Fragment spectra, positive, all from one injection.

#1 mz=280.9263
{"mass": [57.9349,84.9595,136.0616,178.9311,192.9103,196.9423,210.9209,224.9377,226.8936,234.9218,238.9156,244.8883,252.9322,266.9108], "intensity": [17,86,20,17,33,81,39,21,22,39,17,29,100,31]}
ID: Reads as inorganic or metal-containing ion. Retention time: 1.5 min.

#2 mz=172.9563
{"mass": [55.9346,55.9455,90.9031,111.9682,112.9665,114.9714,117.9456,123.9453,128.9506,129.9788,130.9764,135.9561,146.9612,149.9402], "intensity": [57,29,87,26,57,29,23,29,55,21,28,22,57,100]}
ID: Reads as inorganic or metal-containing ion. Retention time: 1.6 min.

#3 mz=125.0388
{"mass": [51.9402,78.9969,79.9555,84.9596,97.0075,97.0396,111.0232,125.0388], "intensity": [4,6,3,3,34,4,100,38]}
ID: Reads as aluminium adduct ion (AlC2H10O4+). Retention time: 1.6 min.

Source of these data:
Mass spectrometer: Q Exactive
Study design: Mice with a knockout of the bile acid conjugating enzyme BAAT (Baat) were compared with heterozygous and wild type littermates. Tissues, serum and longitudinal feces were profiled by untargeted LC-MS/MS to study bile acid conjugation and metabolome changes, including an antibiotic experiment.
Sample metadata: run type: blank
Title: BAAT knockout mouse metabolome
Accession: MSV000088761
